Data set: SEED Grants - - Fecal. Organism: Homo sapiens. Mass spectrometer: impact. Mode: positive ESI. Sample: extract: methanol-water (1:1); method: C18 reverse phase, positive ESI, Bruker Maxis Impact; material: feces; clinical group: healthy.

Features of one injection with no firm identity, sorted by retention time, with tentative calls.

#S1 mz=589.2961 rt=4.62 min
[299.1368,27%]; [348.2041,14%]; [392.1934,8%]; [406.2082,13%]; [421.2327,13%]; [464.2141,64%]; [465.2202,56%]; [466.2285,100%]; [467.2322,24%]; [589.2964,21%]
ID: C33H41N4O6+; most likely C33H40N4O6 as [M+H]+. No structure assigned. Likely class: Tetrapyrroles and derivatives. Confidence 0.86.
Annotated peaks: 466.2285 C27H32NO6+
Chance of each structure for C33H40N4O6 [M+H]+: 13% CC=C1C(=CC2=NC(=Cc3[nH]c(CC4NC(=O)C(CC)=C4C)c(C)c3CCC(=O)O)C(CCC(=O)O)=C2C)NC(=O)C1C (in silico); 87% none of these

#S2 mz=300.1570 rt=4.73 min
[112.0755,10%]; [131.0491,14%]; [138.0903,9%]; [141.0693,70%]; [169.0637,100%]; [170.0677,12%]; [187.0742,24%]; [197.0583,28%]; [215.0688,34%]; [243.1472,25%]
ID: [M+H]+ of C18H21NO3; best candidate, uncertain: O=C(C=CC=CC=Cc1ccc(O)c(O)c1)N1CCCCC1. Confidence 0.68.
Annotated peaks: 112.0755 C6H10NO+; 131.0491 C9H7O+; 138.0903 C8H12NO+; 141.0693 C11H9+; 169.0637 C12H9O+; 187.0742 C12H11O2+; 197.0583 C13H9O2+; 215.0688 C13H11O3+
Chance of each structure for C18H21NO3 [M+H]+: 68% O=C(C=CC=CC=Cc1ccc(O)c(O)c1)N1CCCCC1; 32% none of these

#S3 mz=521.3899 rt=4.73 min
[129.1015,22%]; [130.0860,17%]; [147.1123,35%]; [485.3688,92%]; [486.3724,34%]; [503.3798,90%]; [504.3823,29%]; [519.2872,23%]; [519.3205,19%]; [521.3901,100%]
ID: Best ion formula, uncertain: C30H53N2O5+. This spectrum alone may not be enough to confirm it.

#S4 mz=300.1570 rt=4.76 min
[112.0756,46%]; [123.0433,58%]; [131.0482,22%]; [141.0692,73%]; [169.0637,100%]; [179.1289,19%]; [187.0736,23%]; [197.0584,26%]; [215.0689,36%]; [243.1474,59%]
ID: [M+H]+ of C18H21NO3; best candidate, uncertain: O=C(C=CC=CC=Cc1ccc(O)c(O)c1)N1CCCCC1. Confidence 0.53.
Annotated peaks: 112.0756 C6H10NO+; 123.0433 C7H7O2+; 131.0482 C9H7O+; 141.0692 C11H9+; 169.0637 C12H9O+; 197.0584 C13H9O2+; 215.0689 C13H11O3+
Chance of each structure for C18H21NO3 [M+H]+: 53% O=C(C=CC=CC=Cc1ccc(O)c(O)c1)N1CCCCC1; 47% none of these

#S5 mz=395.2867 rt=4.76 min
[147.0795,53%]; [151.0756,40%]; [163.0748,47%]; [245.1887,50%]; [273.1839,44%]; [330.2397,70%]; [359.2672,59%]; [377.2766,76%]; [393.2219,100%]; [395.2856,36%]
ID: Mass differences fit H2O to 377.2766, 2 H2O to 359.2672.

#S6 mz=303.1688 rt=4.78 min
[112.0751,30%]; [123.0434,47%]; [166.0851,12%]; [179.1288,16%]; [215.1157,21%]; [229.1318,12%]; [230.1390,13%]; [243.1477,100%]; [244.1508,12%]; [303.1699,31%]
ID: Best ion formula, uncertain: C17H23N2O3+. Confidence 0.67.
Annotated peaks: 112.0751 C6H10NO+; 123.0434 C7H7O2+; 166.0851 C9H12NO2+; 229.1318 C14H17N2O+; 243.1477 C15H19N2O+; 303.1699 C17H23N2O3+ precursor

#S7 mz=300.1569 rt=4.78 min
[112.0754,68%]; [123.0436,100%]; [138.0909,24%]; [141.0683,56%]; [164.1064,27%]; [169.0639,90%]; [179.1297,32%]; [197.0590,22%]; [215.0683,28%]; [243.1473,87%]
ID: [M+H]+ of C18H21NO3; best candidate, uncertain: O=C(C=CC=CC=Cc1ccc(O)c(O)c1)N1CCCCC1. Confidence 0.61.
Annotated peaks: 112.0754 C6H10NO+; 123.0436 C7H7O2+; 138.0909 C8H12NO+; 164.1064 C10H14NO+; 169.0639 C12H9O+; 197.0590 C13H9O2+
Chance of each structure for C18H21NO3 [M+H]+: 61% O=C(C=CC=CC=Cc1ccc(O)c(O)c1)N1CCCCC1; 39% none of these

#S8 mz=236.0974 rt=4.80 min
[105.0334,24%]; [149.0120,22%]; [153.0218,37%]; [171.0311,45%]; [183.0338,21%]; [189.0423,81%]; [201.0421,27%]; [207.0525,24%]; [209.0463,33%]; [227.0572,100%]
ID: Likely calcium adduct ion: CaC11H18NO2+. Confidence 0.69.

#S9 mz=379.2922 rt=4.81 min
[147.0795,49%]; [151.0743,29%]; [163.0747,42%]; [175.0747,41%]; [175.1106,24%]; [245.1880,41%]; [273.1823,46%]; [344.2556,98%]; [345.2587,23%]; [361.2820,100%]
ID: Best ion formula, uncertain: C22H39N2O3+. This scan alone may not settle the call. Confidence 0.66.
Annotated peaks: 147.0795 C10H11O+; 151.0743 C9H11O2+; 163.0747 C10H11O2+; 175.0747 C11H11O2+; 175.1106 C12H15O+

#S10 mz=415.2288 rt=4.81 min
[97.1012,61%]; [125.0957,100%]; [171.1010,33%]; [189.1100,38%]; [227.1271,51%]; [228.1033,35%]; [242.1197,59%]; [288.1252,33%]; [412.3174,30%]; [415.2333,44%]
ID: Best ion formula, uncertain: C21H35O8+. This scan alone may not settle the call. Confidence 0.83.
Annotated peaks: 97.1012 C7H13+; 125.0957 C8H13O+; 171.1010 C9H15O3+; 227.1271 C12H19O4+; 415.2333 C21H35O8+ precursor

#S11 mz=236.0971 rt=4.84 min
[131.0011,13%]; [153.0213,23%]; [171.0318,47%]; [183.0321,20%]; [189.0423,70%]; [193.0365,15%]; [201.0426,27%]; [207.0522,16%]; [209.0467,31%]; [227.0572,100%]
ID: Likely calcium adduct ion: CaC11H18NO2+. Confidence 0.69.

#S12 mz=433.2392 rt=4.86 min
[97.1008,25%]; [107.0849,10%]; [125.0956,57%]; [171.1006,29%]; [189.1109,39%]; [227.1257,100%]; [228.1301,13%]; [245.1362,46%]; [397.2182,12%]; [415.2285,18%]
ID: Best ion formula, uncertain: C21H37O9+. This scan alone may not settle the call.

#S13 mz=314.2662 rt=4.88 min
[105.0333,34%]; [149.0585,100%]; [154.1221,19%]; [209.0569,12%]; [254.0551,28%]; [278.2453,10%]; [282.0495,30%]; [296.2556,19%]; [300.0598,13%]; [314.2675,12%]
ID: Best ion formula, uncertain: C18H36NO3+. This scan alone may not settle the call.

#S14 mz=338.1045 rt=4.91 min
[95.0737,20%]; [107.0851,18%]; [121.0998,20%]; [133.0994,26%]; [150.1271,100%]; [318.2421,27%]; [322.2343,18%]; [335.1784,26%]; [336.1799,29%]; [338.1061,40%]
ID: Unknown.

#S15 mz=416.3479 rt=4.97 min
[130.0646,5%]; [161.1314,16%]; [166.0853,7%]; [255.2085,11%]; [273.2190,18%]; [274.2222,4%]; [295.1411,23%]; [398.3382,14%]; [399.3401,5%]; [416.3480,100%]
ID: Mass differences fit H2O to 398.3382.

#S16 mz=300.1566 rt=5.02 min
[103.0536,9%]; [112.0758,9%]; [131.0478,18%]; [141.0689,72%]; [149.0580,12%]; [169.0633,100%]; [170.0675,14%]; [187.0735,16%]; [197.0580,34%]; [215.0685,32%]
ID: Tentative formulas, best first: C13H22N3O5+ (96% of fragment height).

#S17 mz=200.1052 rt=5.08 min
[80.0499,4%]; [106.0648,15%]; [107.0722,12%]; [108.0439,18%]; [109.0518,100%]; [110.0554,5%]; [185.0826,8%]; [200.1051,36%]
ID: Tentatively 3-(4-methylanilino)phenol, Cc1ccc(Nc2cccc(O)c2)cc1 or a related isomer (C13H13NO, [M+H]+). Likely class: Benzene and substituted derivatives. Confidence 0.50.
Annotated peaks: 106.0648 C7H8N+; 108.0439 C6H6NO+

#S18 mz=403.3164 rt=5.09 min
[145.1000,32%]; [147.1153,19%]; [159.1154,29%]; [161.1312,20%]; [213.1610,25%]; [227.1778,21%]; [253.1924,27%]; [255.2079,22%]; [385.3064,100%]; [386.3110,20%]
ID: Best ion formula, uncertain: C26H43O3+. Another ion of the same compound would help confirm this.

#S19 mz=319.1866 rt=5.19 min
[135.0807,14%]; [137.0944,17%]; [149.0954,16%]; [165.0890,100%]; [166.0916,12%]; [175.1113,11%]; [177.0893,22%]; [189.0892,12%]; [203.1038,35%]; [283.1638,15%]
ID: Mass differences fit 2 H2O to 283.1638. Tentative formulas, best first: C14H27N2O6+ (96% of fragment height). If right, neutral C14H26N2O6, [M+H]+. If C14H27N2O6+: fragment formulas: 283.1638 C14H23N2O4+, 203.1038 C8H15N2O4+, 189.0892 C7H13N2O4+, 177.0893 C6H13N2O4+, 175.1113 C12H15O+, 165.0890 C5H13N2O4+, 149.0954 C10H13O+, 137.0944 C4H13N2O3+, 135.0807 C9H11O+.

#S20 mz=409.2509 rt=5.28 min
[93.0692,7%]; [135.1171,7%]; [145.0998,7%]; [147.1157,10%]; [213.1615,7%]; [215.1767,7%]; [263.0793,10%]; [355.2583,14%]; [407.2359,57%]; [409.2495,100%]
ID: Tentative formulas, best first: C22H37N2O3S+ (90% of fragment height).

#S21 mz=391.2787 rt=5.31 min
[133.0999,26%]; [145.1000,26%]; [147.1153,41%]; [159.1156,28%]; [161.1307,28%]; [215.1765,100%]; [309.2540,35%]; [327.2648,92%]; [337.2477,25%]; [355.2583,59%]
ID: Mass differences fit 2 H2O to 355.2583, 3 H2O to 337.2477, CH2O2 + H2O to 327.2648. Tentative formulas, best first: C19H39N2O6+ (90% of fragment height).

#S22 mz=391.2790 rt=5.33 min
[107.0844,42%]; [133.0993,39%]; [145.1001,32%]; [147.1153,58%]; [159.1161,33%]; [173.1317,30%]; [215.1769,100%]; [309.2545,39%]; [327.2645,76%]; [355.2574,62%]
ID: Mass differences fit 2 H2O to 355.2574, CH2O2 + H2O to 327.2645. Tentative formulas, best first: C19H39N2O6+ (86% of fragment height).

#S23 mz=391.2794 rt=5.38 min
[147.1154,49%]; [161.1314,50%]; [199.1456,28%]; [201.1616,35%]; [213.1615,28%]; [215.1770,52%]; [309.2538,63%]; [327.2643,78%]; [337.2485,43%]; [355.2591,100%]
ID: Mass differences fit 2 H2O to 355.2591, 3 H2O to 337.2485, CH2O2 + H2O to 327.2643. Tentative formulas, best first: C19H39N2O6+ (90% of fragment height). If right, neutral C19H38N2O6, [M+H]+. If C19H39N2O6+: peaks explained: 355.2591 C19H35N2O4+, 337.2485 C19H33N2O3+, 327.2643 C18H35N2O3+, 309.2538 C18H33N2O2+, 215.1770 C11H23N2O2+, 213.1615 C11H21N2O2+, 201.1616 C10H21N2O2+, 199.1456 C10H19N2O2+, 161.1314 C12H17+.

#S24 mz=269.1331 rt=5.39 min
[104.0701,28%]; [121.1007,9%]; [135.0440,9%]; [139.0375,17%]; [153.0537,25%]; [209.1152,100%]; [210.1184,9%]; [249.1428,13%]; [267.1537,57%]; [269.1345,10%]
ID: By mass alone: 104.0701 C4H10NO2+.

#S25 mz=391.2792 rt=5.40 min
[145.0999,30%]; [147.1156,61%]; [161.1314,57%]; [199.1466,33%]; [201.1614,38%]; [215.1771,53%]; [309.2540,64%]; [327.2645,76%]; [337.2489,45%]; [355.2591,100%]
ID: Mass differences fit 2 H2O to 355.2591, 3 H2O to 337.2489, CH2O2 + H2O to 327.2645. Tentative formulas, best first: C19H39N2O6+ (96% of fragment height). If right, neutral C19H38N2O6, [M+H]+. If C19H39N2O6+: assigned ions: 355.2591 C19H35N2O4+, 337.2489 C19H33N2O3+, 327.2645 C18H35N2O3+, 309.2540 C18H33N2O2+, 215.1771 C11H23N2O2+, 201.1614 C10H21N2O2+, 161.1314 C12H17+, 147.1156 C11H15+, 145.0999 C11H13+.

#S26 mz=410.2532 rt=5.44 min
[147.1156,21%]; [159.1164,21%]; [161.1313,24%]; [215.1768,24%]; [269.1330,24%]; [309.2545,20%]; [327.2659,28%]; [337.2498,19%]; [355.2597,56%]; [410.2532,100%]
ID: Best ion formula, uncertain: C22H36NO6+. Confidence 0.54.
Annotated peaks: 147.1156 C11H15+; 159.1164 C12H15+; 161.1313 C12H17+; 410.2532 C22H36NO6+ precursor

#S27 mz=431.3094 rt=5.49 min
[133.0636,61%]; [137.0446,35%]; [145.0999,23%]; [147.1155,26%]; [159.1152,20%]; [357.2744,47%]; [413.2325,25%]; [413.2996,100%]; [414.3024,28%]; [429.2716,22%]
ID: Mass differences fit H2O to 413.2996. Tentative formulas, best first: C22H43N2O6+ (85% of fragment height).

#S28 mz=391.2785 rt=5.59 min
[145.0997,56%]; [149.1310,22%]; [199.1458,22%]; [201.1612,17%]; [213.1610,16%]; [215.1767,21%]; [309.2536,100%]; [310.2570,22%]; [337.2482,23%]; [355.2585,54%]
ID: Mass differences fit 2 H2O to 355.2585, 3 H2O to 337.2482.

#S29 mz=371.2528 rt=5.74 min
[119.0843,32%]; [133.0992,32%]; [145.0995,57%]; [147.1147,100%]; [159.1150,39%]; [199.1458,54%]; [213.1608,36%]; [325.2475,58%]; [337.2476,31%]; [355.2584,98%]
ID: Mass differences fit CH2O2 to 325.2475. Tentative formulas, best first: C19H35N2O5+ (100% of fragment height). If right, neutral C19H34N2O5, [M+H]+. If C19H35N2O5+: fragments: 325.2475 C18H33N2O3+, 213.1608 C11H21N2O2+, 199.1458 C10H19N2O2+, 159.1150 C7H15N2O2+, 147.1147 C6H15N2O2+, 145.0995 C6H13N2O2+, 133.0992 C5H13N2O2+, 119.0843 C9H11+.

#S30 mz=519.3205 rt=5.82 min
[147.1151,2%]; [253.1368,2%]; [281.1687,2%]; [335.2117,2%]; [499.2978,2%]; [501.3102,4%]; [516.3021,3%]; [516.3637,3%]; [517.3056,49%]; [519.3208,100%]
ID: Tentative formulas, best first: C25H48N2O7P+ (88% of fragment height); C27H43N4O6+ (91% of fragment height).
